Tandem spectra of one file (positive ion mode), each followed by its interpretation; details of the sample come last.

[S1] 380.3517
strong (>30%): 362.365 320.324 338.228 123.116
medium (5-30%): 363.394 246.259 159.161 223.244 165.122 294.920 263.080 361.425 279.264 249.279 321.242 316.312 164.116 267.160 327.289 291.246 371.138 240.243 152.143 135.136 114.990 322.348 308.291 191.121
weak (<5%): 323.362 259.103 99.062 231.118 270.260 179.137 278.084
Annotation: Ion formula probably C22H47NNaO2+. This ion alone may not settle the call. Some main peaks are unassigned, so the spectrum may be mixed. RT 763 s.

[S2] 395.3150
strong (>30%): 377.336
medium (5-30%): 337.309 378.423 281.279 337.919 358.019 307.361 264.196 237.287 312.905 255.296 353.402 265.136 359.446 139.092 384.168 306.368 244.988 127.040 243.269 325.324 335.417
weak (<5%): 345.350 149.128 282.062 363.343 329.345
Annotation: Ion formula probably C22H44NaO4+. This ion alone may not settle the call. Some main peaks are unassigned, so the spectrum may be mixed. RT 767 s.

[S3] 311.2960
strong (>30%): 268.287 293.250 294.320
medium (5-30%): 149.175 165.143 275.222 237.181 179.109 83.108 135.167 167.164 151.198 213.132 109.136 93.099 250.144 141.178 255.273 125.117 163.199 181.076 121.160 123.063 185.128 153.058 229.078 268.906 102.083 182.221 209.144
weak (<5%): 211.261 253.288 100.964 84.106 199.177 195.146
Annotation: Ion formula probably C20H39O2+. A better scan would help confirm this. Some main peaks are unassigned, so the spectrum may be mixed. RT 768 s.

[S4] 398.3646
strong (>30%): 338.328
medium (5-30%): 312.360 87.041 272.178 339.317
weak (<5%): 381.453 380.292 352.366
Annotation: Ion formula C24H48NO3+; adduct and structure open. A better scan would help confirm this. Some main peaks are unassigned, so the spectrum may be mixed. RT 770 s.

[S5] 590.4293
strong (>30%): 133.087 291.234 [C19H31O2+] 247.207 [C17H27O+] 165.092 [C10H13O2+] 177.113
medium (5-30%): 121.065 [C8H9O+] 147.081 [C10H11O+] 209.119 [C12H17O3+] 424.328 [C21H46NO7+] 499.937 309.702 134.141 141.119 417.362
weak (<5%): 198.139 339.784
Annotation: Tentatively CCCCCCCCCc1ccc(OCCOCCOCCOCCOCCOCCOCCOCCO)cc1 or a related isomer (C31H56O9, [M+NH4]+). Estimated probability 0.52. RT 771 s.
Structure candidates for C31H56O9 [M+NH4]+, most likely first: CCCCCCCCCc1ccc(OCCOCCOCCOCCOCCOCCOCCOCCO)cc1 0.34 | CCC(C)CCC(CC)c1ccc(OCCOCCOCCOCCOCCOCCOCCOCCO)cc1 0.04 | CCCCCCC(C)(C)c1ccc(OCCOCCOCCOCCOCCOCCOCCOCCO)cc1 0.04 | CCCCC(CCCC)c1ccc(OCCOCCOCCOCCOCCOCCOCCOCCO)cc1 0.03 | other 0.55

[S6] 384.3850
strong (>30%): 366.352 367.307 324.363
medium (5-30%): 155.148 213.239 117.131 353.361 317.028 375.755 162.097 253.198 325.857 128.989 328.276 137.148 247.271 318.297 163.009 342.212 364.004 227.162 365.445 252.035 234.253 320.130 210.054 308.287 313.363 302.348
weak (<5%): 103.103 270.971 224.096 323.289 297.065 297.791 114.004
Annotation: Ion formula C24H50NO2+; adduct and structure open. RT 773 s.

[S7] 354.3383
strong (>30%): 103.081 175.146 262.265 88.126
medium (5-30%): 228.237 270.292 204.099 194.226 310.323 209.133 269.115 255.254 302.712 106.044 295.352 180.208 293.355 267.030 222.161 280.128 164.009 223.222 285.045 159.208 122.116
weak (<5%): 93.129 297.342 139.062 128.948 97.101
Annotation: Ion formula probably C22H44NO2+. Some main peaks are unassigned, so the spectrum may be mixed. RT 776 s.

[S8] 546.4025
strong (>30%): 133.086 291.233 [C19H31O2+] 165.092 [C10H13O2+] 247.207 [C17H27O+]
medium (5-30%): 121.065 [C8H9O+] 177.114 209.118 [C12H17O3+] 403.233 147.080 [C10H11O+] 475.470 385.938 463.906 440.306 335.255
weak (<5%): 444.675 274.707 473.525 273.221 345.078 198.908 201.030 131.070 [C6H11O3+] 237.787 294.905 344.269
Annotation: Tentatively CCCCCCCCCc1ccc(OCCOCCOCCOCCOCCOCCOCCO)cc1 or a related isomer (C29H52O8, [M+NH4]+). Estimated probability 0.51. RT 777 s.
Structure candidates for C29H52O8 [M+NH4]+, most likely first: CCCCCCCCCc1ccc(OCCOCCOCCOCCOCCOCCOCCO)cc1 0.21 | CCCCCCC(C)(C)c1ccc(OCCOCCOCCOCCOCCOCCOCCO)cc1 0.17 | other 0.62

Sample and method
Species: Homo sapiens
Acquired on: LTQ Orbitrap Velos
Sample metadata: time: 48 h; strain: HEK293T; treatment: viral protein NSP5 C145A mutant plasmid; material: cells
Data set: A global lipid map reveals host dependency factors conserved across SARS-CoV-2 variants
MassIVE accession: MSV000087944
